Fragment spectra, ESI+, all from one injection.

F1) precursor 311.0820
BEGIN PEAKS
108.044   325 [C6H6NO+]
109.048   41
141.054   128 [C7H9O3+ (C5H6N4OS lost)]
154.062   86 [C6H8N3O2+ (*Nc1cc(OC)nc(OC)n1)]
155.069   56
156.011   352 [C6H6NO2S+ (*S(=O)(=O)c1ccc(N)cc1)]
156.077   999 [C6H10N3O2+ (*Nc1cc(OC)nc(OC)n1)]
157.080   71
173.060   101
218.025   124
230.082   54
245.103   131 [C12H13N4O2+ (H2O2S lost)]
311.080   140 [precursor]
END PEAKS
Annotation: [M+H]+ of C12H14N4O4S, probably Sulfadimethoxine, COc1cc(NS(=O)(=O)c2ccc(N)cc2)nc(OC)n1. Class: Benzene and substituted derivatives. Retention time: 304 s.
Structure candidates for C12H14N4O4S [M+H]+, most likely first: Sulfadimethoxine, COc1cc(NS(=O)(=O)c2ccc(N)cc2)nc(OC)n1 0.78 | sulphamoprine, COc1cc(OC)nc(NS(=O)(=O)c2ccc(N)cc2)n1 0.09 | Sulfadoxine, COc1ncnc(NS(=O)(=O)c2ccc(N)cc2)c1OC 0.05 | something else 0.08

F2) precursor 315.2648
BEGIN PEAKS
155.143   131 [C10H19O+ (C7H16N2O2 lost)]
212.202   999 [C13H26NO+ (C4H9NO2 lost)]
213.205   169
END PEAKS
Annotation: [M+H]+ of C17H34N2O3; best candidate, uncertain: 2-[3-(decanoylamino)propyl-dimethylazaniumyl]acetate, CCCCCCCCCC(=O)NCCC[N+](C)(C)CC(=O)[O-]. Retention time: 339 s.
Structure candidates for C17H34N2O3 [M+H]+, most likely first: 2-[3-(decanoylamino)propyl-dimethylazaniumyl]acetate, CCCCCCCCCC(=O)NCCC[N+](C)(C)CC(=O)[O-] 0.54 | something else 0.46

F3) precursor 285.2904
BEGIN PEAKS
183.176   106 [C12H23O+ (C5H14N2 lost)]
240.232   999 [C15H30NO+ (C2H7N lost)]
241.235   201
285.289   79 [precursor]
END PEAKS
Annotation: [M+H]+ of C17H36N2O; probably N-[3-(Dimethylamino)propyl]dodecanamide, CCCCCCCCCCCC(=O)NCCCN(C)C or a near isomer. Class: Fatty Acyls. Retention time: 390 s.
Structure candidates for C17H36N2O [M+H]+, most likely first: N-[3-(Dimethylamino)propyl]dodecanamide, CCCCCCCCCCCC(=O)NCCCN(C)C 0.90 | something else 0.10

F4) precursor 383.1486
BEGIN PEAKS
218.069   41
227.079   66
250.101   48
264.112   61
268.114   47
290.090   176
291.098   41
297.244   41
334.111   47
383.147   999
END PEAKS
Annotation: Ion formula probably C22H23O6+. This ion alone may not settle the call. Retention time: 407 s.

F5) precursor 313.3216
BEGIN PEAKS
268.264   999 [C17H34NO+ (C2H7N lost)]
269.267   173
270.271   51
313.321   145 [precursor]
END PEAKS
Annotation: [M+H]+ of C19H40N2O; probably N-[3-(dimethylamino)propyl]tetradecanamide, CCCCCCCCCCCCCC(=O)NCCCN(C)C or a near isomer. Class: Fatty Acyls. Retention time: 438 s.
Structure candidates for C19H40N2O [M+H]+, most likely first: N-[3-(dimethylamino)propyl]tetradecanamide, CCCCCCCCCCCCCC(=O)NCCCN(C)C 0.81 | something else 0.19

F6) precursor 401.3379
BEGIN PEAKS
281.247   999 [C18H33O2+ (C4H12N2O2 lost)]
282.251   289
282.279   269 [C18H36NO+ (C4H9NO3 lost)]
283.259   48
401.342   54 [precursor]
END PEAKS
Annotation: C22H45N2O4+; most likely C22H44N2O4 as [M+H]+. No structure assigned. Retention time: 467 s.
Structure candidates for C22H44N2O4 [M+H]+, most likely first: CCCCCCCCCCCCCCCC(=O)NCCN(CCO)CC(=O)O 0.46 | something else 0.54

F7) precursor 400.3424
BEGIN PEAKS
281.247   999 [C18H33O2+ (C5H13NO2 lost)]
282.251   208
282.281   126 [C18H36NO+ (C5H10O3 lost)]
357.140   49
400.340   62 [precursor]
END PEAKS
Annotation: Ion formula probably C23H46NO4+. Retention time: 470 s.
Structure candidates for C23H46NO4 [M]+, most likely first: 2-[(3S)-3-acetyloxyhexadecanoyl]oxyethyl-trimethylazanium, CCCCCCCCCCCCCC(CC(=O)OCC[N+](C)(C)C)OC(C)=O 0.16 | something else 0.84

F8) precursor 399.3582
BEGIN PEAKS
281.247   44 [C18H33O2+ (C5H14N2O lost)]
296.296   999 [C19H38NO+ (C4H9NO2 lost)]
297.298   209
END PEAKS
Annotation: [M+H]+ of C23H46N2O3; probably pendecamaine, CCCCCCCCCCCCCCCC(=O)NCCC[N+](C)(C)CC(=O)[O-] or a near isomer. Class: Carboxylic acids and derivatives. Retention time: 478 s.
Structure candidates for C23H46N2O3 [M+H]+, most likely first: pendecamaine, CCCCCCCCCCCCCCCC(=O)NCCC[N+](C)(C)CC(=O)[O-] 0.80 | something else 0.20

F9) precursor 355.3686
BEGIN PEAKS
282.277   66 [C18H36NO+ (C4H11N lost)]
296.295   999 [C19H38NO+ (C3H9N lost)]
297.295   280
END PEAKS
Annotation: C22H47N2O+; most likely C22H47N2O as [M]+. No structure assigned. Class: Fatty Acyls. Retention time: 478 s.
Structure candidates for C22H47N2O [M]+, most likely first: 3-(hexadecanoylamino)propyl-trimethylazanium, CCCCCCCCCCCCCCCC(=O)NCCC[N+](C)(C)C 0.50 | something else 0.50

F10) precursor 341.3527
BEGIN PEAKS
255.232   81
283.283   52
296.294   999 [C19H38NO+ (C2H7N lost)]
297.299   168
341.353   152 [precursor]
END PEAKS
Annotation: Ion formula probably C21H45N2O+. Class: Fatty Acyls. Retention time: 481 s.
Structure candidates for C21H44N2O [M+H]+, most likely first: N-[3-(dimethylamino)propyl]hexadecanamide, CCCCCCCCCCCCCCCC(=O)NCCCN(C)C 0.30 | N-[2-(dimethylamino)ethyl]heptadecanamide, CCCCCCCCCCCCCCCCC(=O)NCCN(C)C 0.09 | N-[2-(dimethylamino)ethyl]-N-methylhexadecanamide, CCCCCCCCCCCCCCCC(=O)N(C)CCN(C)C 0.04 | something else 0.57

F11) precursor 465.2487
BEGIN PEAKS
365.150   57
383.156   50
385.292   999 [C20H42NaO5+ (SO3 lost)]
386.294   254
419.179   103
437.189   45
END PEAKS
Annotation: Tentatively CCCCCCCCCCCCOCCOCCOCCOCCOS(=O)(=O)O or a related isomer (C20H42O8S, [M+Na]+). Retention time: 490 s.
Structure candidates for C20H42O8S [M+Na]+, most likely first: CCCCCCCCCCCCOCCOCCOCCOCCOS(=O)(=O)O 0.66 | something else 0.34

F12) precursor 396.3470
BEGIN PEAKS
109.102   54 [C8H13+]
121.102   41 [C9H13+]
307.263   999 [C20H35O2+ (C4H11NO lost)]
308.267   179
396.347   183 [precursor]
END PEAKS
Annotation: Ion formula probably C24H46NO3+. Retention time: 491 s.
Structure candidates for C24H46NO3 [M]+, most likely first: CCCCCC=CCC=CCCCCCCCC(=O)OCC[N+](C)(C)CCO (in silico) 0.16 | something else 0.84

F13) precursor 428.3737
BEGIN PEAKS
309.279   999 [C20H37O2+ (C5H13NO2 lost)]
310.282   221
428.372   129 [precursor]
END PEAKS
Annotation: Tentatively CCCCCCCCC=CCCCCCCCC(=O)OCC[N+](C)(CCO)CCO or a related isomer (C25H50NO4, [M]+). Retention time: 505 s.
Structure candidates for C25H50NO4 [M]+, most likely first: CCCCCCCCC=CCCCCCCCC(=O)OCC[N+](C)(CCO)CCO 0.59 | something else 0.41

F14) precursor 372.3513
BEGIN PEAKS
283.266   999 [C18H35O2+ (C4H11NO lost)]
283.817   50
284.268   447
285.269   41
372.348   185 [precursor]
END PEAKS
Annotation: Tentatively 2-hexadecanoyloxyethyl-(2-hydroxyethyl)-dimethylazanium, CCCCCCCCCCCCCCCC(=O)OCC[N+](C)(C)CCO or a related isomer (C22H46NO3, [M]+). Class: Organonitrogen compounds. Retention time: 506 s.
Structure candidates for C22H46NO3 [M]+, most likely first: 2-hexadecanoyloxyethyl-(2-hydroxyethyl)-dimethylazanium, CCCCCCCCCCCCCCCC(=O)OCC[N+](C)(C)CCO 0.63 | something else 0.37

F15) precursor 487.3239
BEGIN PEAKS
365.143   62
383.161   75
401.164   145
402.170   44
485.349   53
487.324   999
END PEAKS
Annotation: Ion formula C24H48NaO8+; adduct and structure open. A better scan would help confirm this. Retention time: 510 s.

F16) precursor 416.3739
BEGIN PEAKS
297.280   999 [C19H37O2+ (C5H13NO2 lost)]
298.282   203
416.371   123 [precursor]
END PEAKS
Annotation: Ion formula probably C24H50NO4+. Retention time: 513 s.
Structure candidates for C24H50NO4 [M]+, most likely first: CCCCCCCCCCCCCCCCC(=O)OCC[N+](C)(CCO)CCO (in silico) 0.11 | something else 0.89

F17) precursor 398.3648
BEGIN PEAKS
309.280   999 [C20H37O2+ (C4H11NO lost)]
310.283   202
398.363   104 [precursor]
END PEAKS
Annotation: Tentatively CCCCCCCCC=CCCCCCCCC(=O)OCC[N+](C)(C)CCO or a related isomer (C24H48NO3, [M]+). Class: Fatty Acyls. Retention time: 517 s.
Structure candidates for C24H48NO3 [M]+, most likely first: CCCCCCCCC=CCCCCCCCC(=O)OCC[N+](C)(C)CCO 0.58 | something else 0.42

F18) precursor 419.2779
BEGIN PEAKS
293.141   96
297.278   220 [C19H37O2+ (C4H3NaO3 lost)]
298.284   160
299.282   24
333.168   34 [C17H26NaO5+ (C6H14 lost)]
417.375   23
419.277   999 [precursor]
END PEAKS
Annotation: Ion formula probably C23H40NaO5+. This ion alone may not settle the call. Retention time: 522 s.

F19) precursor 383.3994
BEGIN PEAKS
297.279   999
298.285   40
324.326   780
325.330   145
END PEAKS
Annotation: Ion formula C24H51N2O+; adduct and structure open. Much of the strong signal is not assigned to this ion. Retention time: 524 s.

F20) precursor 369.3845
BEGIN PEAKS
283.264   107
324.327   999 [C21H42NO+ (C2H7N lost)]
325.330   195
326.333   47
369.383   183 [precursor]
END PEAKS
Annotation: [M+H]+ of C23H48N2O; probably Stearamidopropyl dimethylamine, CCCCCCCCCCCCCCCCCC(=O)NCCCN(C)C or a near isomer. Class: Fatty Acyls. Retention time: 525 s.
Structure candidates for C23H48N2O [M+H]+, most likely first: Stearamidopropyl dimethylamine, CCCCCCCCCCCCCCCCCC(=O)NCCCN(C)C 0.80 | something else 0.20

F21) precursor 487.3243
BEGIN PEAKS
377.252   47 [C19H37O7+ (C5H11NaO lost)]
429.316   147
430.321   77
485.347   40
487.325   999 [precursor]
END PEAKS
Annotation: [M+Na]+ of C24H48O8; probably 3,6,9,12,15,18-Hexaoxatriacontanoic acid, CCCCCCCCCCCCOCCOCCOCCOCCOCCOCC(=O)O or a near isomer. A better scan would help confirm this. Retention time: 534 s.
Structure candidates for C24H48O8 [M+Na]+, most likely first: 3,6,9,12,15,18-Hexaoxatriacontanoic acid, CCCCCCCCCCCCOCCOCCOCCOCCOCCOCC(=O)O 0.70 | something else 0.30

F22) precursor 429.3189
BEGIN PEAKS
311.296   999 [C20H39O2+ (C2H7NaO4 lost)]
312.298   182
429.319   199 [precursor]
END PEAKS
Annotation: [M+Na]+ of C22H46O6; probably Laureth-5, CCCCCCCCCCCCOCCOCCOCCOCCOCCO or a near isomer. This ion alone may not settle the call. Retention time: 537 s.

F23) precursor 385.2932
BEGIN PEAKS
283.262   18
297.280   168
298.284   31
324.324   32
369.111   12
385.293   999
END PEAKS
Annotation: Tentative formulas, best first: C22H41O5+ (71% of fragment height). Retention time: 539 s.

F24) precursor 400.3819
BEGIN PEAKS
311.298   999 [C20H39O2+ (C4H11NO lost)]
312.299   405
313.301   43
400.380   188 [precursor]
END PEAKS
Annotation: Tentatively 2-hydroxyethyl-dimethyl-(2-octadecanoyloxyethyl)azanium, CCCCCCCCCCCCCCCCCC(=O)OCC[N+](C)(C)CCO or a related isomer (C24H50NO3, [M]+). Retention time: 547 s.
Structure candidates for C24H50NO3 [M]+, most likely first: 2-hydroxyethyl-dimethyl-(2-octadecanoyloxyethyl)azanium, CCCCCCCCCCCCCCCCCC(=O)OCC[N+](C)(C)CCO 0.59 | something else 0.41

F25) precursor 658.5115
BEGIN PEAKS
131.072   124
133.087   999 [C6H13O3+]
134.089   128
177.112   658 [C8H17O4+]
183.212   244 [C13H27+]
221.140   215 [C10H21O5+]
227.238   119 [C15H31O+]
265.166   113 [C12H25O6+]
271.266   192 [C17H35O2+]
315.286   183 [C19H39O3+]
459.284   156 [C20H43O11+ (C13H29N lost)]
641.485   349 [C33H69O11+ (NH3 lost)]
642.488   159
658.508   342 [precursor]
END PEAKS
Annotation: Tentatively C13-Alcohol-10-ethoxylate, CCCCCCCCCCCCCOCCOCCOCCOCCOCCOCCOCCOCCOCCOCCO or a related isomer (C33H68O11, [M+NH4]+). Class: Organooxygen compounds. Retention time: 553 s.
Structure candidates for C33H68O11 [M+NH4]+, most likely first: C13-Alcohol-10-ethoxylate, CCCCCCCCCCCCCOCCOCCOCCOCCOCCOCCOCCOCCOCCOCCO 0.41 | CC(C)CCCCCCCCCCOCCOCCOCCOCCOCCOCCOCCOCCOCCOCCO 0.04 | something else 0.55

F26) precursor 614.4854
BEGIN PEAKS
117.089   162 [C6H13O2+]
127.149   102 [C9H19+]
133.086   999 [C6H13O3+]
175.093   87
177.113   767 [C8H17O4+]
183.212   255 [C13H27+]
221.138   265 [C10H21O5+]
227.234   94 [C15H31O+]
271.263   204 [C17H35O2+]
315.291   143 [C19H39O3+]
415.254   132 [C18H39O10+ (C13H29N lost)]
597.458   270 [C31H65O10+ (NH3 lost)]
598.469   97
614.482   185 [precursor]
END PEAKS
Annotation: C31H68NO10+; most likely C31H64O10 as [M+NH4]+. No structure assigned. Class: Organooxygen compounds. Retention time: 555 s.
Structure candidates for C31H64O10 [M+NH4]+, most likely first: CCCCCCCCCCCCCOCCOCCOCCOCCOCCOCCOCCOCCOCCO 0.36 | CC(C)CCCCCCCCCCOCCOCCOCCOCCOCCOCCOCCOCCOCCO 0.06 | CCCCCCCCCCC(C)COCCOCCOCCOCCOCCOCCOCCOCCOCCO 0.04 | something else 0.54

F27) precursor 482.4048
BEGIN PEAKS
127.146   120 [C9H19+]
131.077   105
133.086   999
141.161   131
177.112   640
178.113   131
183.210   135 [C13H27+]
195.121   231 [C8H19O5+]
227.235   97 [C15H31O+]
239.148   182 [C10H23O6+]
271.261   204
283.175   749 [C12H27O7+ (C13H29N lost)]
284.181   131
465.378   300 [C25H53O7+ (NH3 lost)]
END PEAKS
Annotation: C25H56NO7+; most likely C25H52O7 as [M+NH4]+. No structure assigned. Retention time: 561 s.
Structure candidates for C25H52O7 [M+NH4]+, most likely first: CCCCCCCCCCCCCOCCOCCOCCOCCOCCOCCO 0.24 | CCCCCCCCCCCC(C)OCCOCCOCCOCCOCCOCCO (in silico) 0.08 | something else 0.68

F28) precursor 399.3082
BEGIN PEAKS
311.294   425 [C20H39O2+ (CH5NaO3 lost)]
312.297   111
399.308   999 [precursor]
END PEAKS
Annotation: Tentatively 2-[2-[2-(2-tridecan-7-yloxyethoxy)ethoxy]ethoxy]ethanol, CCCCCCC(CCCCCC)OCCOCCOCCOCCO or a related isomer (C21H44O5, [M+Na]+). Class: Organooxygen compounds. This ion alone may not settle the call. Retention time: 561 s.

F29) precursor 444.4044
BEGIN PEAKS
311.294   999 [C20H39O2+ (C6H15NO2 lost)]
312.297   222
444.402   132 [precursor]
END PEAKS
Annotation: Ion formula probably C26H54NO4+. Retention time: 573 s.
Structure candidates for C26H54NO4 [M]+, most likely first: CCCCCCCCCCCCCCCCCC(=O)OCC[N+](C)(C)CCOCCO (in silico) 0.11 | something else 0.89

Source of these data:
Organism listed for the study: Homo sapiens
MS platform: maXis
Health: asthma
Material: child mattress dust
Project: Mattress Dust
Keywords: asthma
